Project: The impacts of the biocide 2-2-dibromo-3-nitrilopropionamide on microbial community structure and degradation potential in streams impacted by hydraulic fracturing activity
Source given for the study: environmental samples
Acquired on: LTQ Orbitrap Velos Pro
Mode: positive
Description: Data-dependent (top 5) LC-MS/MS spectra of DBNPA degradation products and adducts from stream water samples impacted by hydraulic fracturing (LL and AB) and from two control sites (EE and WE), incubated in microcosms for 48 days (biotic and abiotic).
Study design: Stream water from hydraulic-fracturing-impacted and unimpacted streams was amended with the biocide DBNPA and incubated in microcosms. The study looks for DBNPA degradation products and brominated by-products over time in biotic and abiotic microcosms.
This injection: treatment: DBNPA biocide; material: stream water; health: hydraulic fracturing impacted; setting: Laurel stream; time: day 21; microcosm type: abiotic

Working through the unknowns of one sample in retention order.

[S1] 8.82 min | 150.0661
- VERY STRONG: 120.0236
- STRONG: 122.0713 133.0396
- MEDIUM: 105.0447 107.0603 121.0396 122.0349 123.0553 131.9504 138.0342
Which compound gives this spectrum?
Likely formula C7H7N3O ([M+H]+, ion C7H8N3O+). Some main peaks are unassigned, so the spectrum may be mixed.

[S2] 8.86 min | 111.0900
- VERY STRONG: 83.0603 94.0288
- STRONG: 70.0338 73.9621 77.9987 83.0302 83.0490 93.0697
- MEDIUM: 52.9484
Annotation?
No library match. No confident formula. Low-mass fragments fit 83.0603 C4H7N2+.

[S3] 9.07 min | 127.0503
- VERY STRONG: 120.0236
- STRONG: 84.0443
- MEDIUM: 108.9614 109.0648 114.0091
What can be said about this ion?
Likely formula C5H6N2O2 ([M+H]+, ion C5H7N2O2+). Some main peaks are unassigned, so the spectrum may be mixed.

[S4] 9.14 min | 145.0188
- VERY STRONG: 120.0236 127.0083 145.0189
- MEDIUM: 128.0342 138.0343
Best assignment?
Probably not a sample metabolite as such: aluminium adduct ion, AlC3H6N2O3+. (p = 0.57)

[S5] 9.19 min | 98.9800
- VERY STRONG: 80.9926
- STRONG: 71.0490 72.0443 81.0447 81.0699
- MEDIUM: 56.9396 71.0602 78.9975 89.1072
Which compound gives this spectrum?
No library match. No confident formula.

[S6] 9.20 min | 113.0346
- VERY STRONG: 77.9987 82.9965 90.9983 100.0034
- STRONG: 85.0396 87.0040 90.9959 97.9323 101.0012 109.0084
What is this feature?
Best ion formula, uncertain: C4H5N2O2+. Some main peaks are unassigned, so the spectrum may be mixed.

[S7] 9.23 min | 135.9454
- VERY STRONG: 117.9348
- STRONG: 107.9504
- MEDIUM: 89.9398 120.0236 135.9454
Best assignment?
Likely inorganic or metal-containing ion. (p = 0.80)

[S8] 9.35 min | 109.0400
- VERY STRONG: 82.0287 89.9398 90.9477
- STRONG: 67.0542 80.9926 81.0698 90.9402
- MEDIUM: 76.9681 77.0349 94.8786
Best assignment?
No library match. No confident formula. Mass differences fit HCN to 82.0287. Low-mass fragments fit 82.0287 C4H4NO+.

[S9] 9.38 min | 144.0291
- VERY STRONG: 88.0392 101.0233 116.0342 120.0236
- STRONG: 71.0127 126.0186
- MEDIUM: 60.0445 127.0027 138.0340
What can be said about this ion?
Likely formula C5H5NO4 ([M+H]+, ion C5H6NO4+). (p = 0.86).
Annotated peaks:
60.0445: C2H6NO+ (C3O3 lost)
71.0127: C3H3O2+ (C2H3NO2 lost)
88.0392: C3H6NO2+ (C2O2 lost)
101.0233: C4H5O3+ (HNCO lost)
116.0342: C4H6NO3+ (CO lost)
126.0186: C5H4NO3+ (H2O lost)
127.0027: C5H3O4+ (NH3 lost)

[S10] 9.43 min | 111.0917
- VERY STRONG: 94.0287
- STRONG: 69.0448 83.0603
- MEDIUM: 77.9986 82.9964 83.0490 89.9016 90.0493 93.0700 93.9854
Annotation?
Composition C6H11N2+; not identified further. Some main peaks are unassigned, so the spectrum may be mixed.

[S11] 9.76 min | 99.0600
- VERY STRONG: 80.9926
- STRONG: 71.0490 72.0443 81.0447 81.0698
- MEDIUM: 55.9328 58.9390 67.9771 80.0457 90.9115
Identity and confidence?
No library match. No confident formula.

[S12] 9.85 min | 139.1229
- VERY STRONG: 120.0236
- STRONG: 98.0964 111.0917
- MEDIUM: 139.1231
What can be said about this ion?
Likely formula C8H14N2 ([M+H]+, ion C8H15N2+). Some main peaks are unassigned, so the spectrum may be mixed.

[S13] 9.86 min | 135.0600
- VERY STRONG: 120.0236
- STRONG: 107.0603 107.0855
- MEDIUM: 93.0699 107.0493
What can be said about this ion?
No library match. No confident formula.

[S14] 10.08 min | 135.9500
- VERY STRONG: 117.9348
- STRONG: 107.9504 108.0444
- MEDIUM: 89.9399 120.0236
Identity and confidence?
Likely inorganic or metal-containing ion. (p = 0.80)

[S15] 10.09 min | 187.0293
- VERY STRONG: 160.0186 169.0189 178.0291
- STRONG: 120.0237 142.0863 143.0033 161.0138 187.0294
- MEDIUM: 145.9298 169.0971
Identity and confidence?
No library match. No confident formula. Mass differences fit H2O to 169.0189, HCN to 160.0186.

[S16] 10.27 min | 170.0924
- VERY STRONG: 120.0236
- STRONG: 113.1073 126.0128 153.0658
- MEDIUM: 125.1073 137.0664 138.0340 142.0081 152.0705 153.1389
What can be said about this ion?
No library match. No confident formula. Mass differences fit NH3 to 153.0658.

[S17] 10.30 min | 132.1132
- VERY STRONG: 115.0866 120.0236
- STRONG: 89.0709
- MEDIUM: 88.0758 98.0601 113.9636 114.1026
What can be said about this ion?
Likely formula C5H13N3O ([M+H]+, ion C5H14N3O+). Likely class: Carboxylic acids and derivatives. (p = 0.86).
Annotated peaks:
88.0758: C4H10NO+ (CH4N2 lost)
89.0709: C3H9N2O+ (C2H5N lost)
114.1026: C5H12N3+ (H2O lost)
115.0866: C5H11N2O+ (NH3 lost)

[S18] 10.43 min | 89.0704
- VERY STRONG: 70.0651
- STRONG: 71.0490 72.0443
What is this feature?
Best ion formula, uncertain: C3H9N2O+. The call may need more than this one scan. Some main peaks are unassigned, so the spectrum may be mixed.

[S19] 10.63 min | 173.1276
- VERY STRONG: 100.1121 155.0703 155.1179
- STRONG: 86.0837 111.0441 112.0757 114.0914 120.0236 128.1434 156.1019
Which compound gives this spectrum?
Likely formula C8H16N2O2 ([M+H]+, ion C8H17N2O2+). (p = 0.82).
Annotated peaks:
100.1121: C6H14N+ (C2H3NO2 lost)
112.0757: C6H10NO+ (C2H7NO lost)
114.0914: C6H12NO+ (C2H5NO lost)
155.1179: C8H15N2O+ (H2O lost)
156.1019: C8H14NO2+ (NH3 lost)

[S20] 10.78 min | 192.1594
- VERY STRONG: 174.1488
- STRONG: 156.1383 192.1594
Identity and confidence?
Tentatively Triisopropanolamine, CC(O)CN(CC(C)O)CC(C)O or a related isomer (C9H21NO3, [M+H]+). (p = 0.61).
Annotated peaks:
156.1383: C9H18NO+ (2 H2O lost)
174.1488: C9H20NO2+ (H2O lost)
192.1594: C9H22NO3+ precursor
Candidates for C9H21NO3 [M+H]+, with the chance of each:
Triisopropanolamine, CC(O)CN(CC(C)O)CC(C)O (0.26)
not listed (0.74)

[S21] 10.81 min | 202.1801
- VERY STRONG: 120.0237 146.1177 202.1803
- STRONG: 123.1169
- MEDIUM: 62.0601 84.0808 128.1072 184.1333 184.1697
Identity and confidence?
Tentatively 4-Hydroxy-1-(2-hydroxyethyl)-2,2,6,6-tetramethylpiperidine, CC1(C)CC(O)CC(C)(C)N1CCO or a related isomer (C11H23NO2, [M+H]+). (p = 0.57).
Annotated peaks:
62.0601: C2H8NO+
84.0808: C5H10N+
123.1169: C9H15+ (C2H9NO2 lost)
128.1072: C7H14NO+ (C4H10O lost)
146.1177: C7H16NO2+ (C4H8 lost)
184.1697: C11H22NO+ (H2O lost)
202.1803: C11H24NO2+ precursor
Candidates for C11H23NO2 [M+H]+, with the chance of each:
4-Hydroxy-1-(2-hydroxyethyl)-2,2,6,6-tetramethylpiperidine, CC1(C)CC(O)CC(C)(C)N1CCO (0.35)
1-(1-hydroxyethyl)-2,2,6,6-tetramethylpiperidin-4-ol, CC(O)N1C(C)(C)CC(O)CC1(C)C (0.06)
1-(2-hydroxyethyl)-2,2,5,5-tetramethylpiperidin-4-ol, CC1(C)CN(CCO)C(C)(C)CC1O (0.05)
not listed (0.54)

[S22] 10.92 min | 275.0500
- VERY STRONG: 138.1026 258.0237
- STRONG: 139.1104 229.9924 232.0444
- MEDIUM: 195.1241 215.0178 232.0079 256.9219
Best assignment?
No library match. No confident formula. Mass differences fit NH3 to 258.0237, HNCO to 232.0444, C2H7N to 229.9924.

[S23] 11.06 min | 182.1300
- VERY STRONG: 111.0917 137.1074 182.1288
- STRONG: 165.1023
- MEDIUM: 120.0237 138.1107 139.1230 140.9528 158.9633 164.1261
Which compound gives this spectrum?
Likely formula C9H15N3O ([M+H]+, ion C9H16N3O+). (p = 0.89).
Annotated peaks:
111.0917: C6H11N2+ (C3H5NO lost)
137.1074: C8H13N2+ (CH3NO lost)
139.1230: C8H15N2+ (HNCO lost)
165.1023: C9H13N2O+ (NH3 lost)
182.1288: C9H16N3O+ precursor

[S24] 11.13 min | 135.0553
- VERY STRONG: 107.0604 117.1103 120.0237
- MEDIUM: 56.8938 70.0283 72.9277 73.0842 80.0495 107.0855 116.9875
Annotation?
Composition C7H7N2O+; not identified further. Some main peaks are unassigned, so the spectrum may be mixed.

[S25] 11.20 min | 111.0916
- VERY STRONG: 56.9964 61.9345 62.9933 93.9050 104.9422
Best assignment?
Best ion formula, uncertain: C6H11N2+. Some main peaks are unassigned, so the spectrum may be mixed.

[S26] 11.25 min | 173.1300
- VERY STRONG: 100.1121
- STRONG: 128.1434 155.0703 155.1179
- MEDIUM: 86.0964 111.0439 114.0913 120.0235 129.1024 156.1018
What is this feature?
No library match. No confident formula. Low-mass fragments fit 100.1121 C6H14N+, 86.0964 C5H12N+.

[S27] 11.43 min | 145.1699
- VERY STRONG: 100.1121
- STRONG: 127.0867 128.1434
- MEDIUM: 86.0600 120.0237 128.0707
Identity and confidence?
Likely formula C8H20N2 ([M+H]+, ion C8H21N2+). Likely class: Organonitrogen compounds. A better scan would help confirm this. (p = 0.90).
Annotated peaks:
100.1121: C6H14N+ (C2H7N lost)
128.1434: C8H18N+ (NH3 lost)

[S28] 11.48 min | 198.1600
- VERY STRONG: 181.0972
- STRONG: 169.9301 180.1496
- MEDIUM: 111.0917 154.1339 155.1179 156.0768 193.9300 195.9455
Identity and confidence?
Best ion formula, uncertain: C10H20N3O+. The call may need more than this one scan. Some main peaks are unassigned, so the spectrum may be mixed.

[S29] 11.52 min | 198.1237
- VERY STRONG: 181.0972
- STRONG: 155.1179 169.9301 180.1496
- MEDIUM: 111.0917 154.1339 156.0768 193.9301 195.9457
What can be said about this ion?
Likely formula C9H15N3O2 ([M+H]+, ion C9H16N3O2+). (p = 0.78).
Annotated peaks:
111.0917: C6H11N2+ (C3H5NO2 lost)
154.1339: C8H16N3+ (CO2 lost)
155.1179: C8H15N2O+ (HNCO lost)
156.0768: C6H10N3O2+ (C3H6 lost)
181.0972: C9H13N2O2+ (NH3 lost)

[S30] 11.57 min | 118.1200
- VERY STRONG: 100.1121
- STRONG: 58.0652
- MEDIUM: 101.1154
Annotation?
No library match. No confident formula. Low-mass fragments fit 58.0652 C3H8N+.

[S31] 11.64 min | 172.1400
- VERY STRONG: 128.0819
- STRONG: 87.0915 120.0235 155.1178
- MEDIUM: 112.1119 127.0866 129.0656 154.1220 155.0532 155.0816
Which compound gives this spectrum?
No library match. No confident formula.

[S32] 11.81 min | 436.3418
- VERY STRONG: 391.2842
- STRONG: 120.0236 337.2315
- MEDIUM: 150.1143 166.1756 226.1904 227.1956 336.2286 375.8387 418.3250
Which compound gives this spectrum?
Best ion formula, uncertain: C26H46NO4+. (p = 0.69).
Annotated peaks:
336.2286: C20H32O4+•
391.2842: C24H39O4+ (C2H7N lost)

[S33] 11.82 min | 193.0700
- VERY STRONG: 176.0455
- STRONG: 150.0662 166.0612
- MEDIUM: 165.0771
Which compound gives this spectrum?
Likely formula C8H8N4O2 ([M+H]+, ion C8H9N4O2+). (p = 0.77).
Annotated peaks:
150.0662: C7H8N3O+ (HNCO lost)
165.0771: C7H9N4O+ (CO lost)
166.0612: C7H8N3O2+ (HCN lost)
176.0455: C8H6N3O2+ (NH3 lost)

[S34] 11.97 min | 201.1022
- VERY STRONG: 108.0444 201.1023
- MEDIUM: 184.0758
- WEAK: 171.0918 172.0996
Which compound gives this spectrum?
Tentatively 4,4`-Oxydianiline, Nc1ccc(Oc2ccc(N)cc2)cc1 or a related isomer (C12H12N2O, [M+H]+). Likely class: Benzene and substituted derivatives. (p = 0.62).
Annotated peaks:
108.0444: C6H6NO+ (C6H7N lost)
171.0918: C11H11N2+ (CH2O lost)
184.0758: C12H10NO+ (NH3 lost)
201.1023: C12H13N2O+ precursor
Candidates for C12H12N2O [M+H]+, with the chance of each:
4,4`-Oxydianiline, Nc1ccc(Oc2ccc(N)cc2)cc1 (0.29)
not listed (0.71)
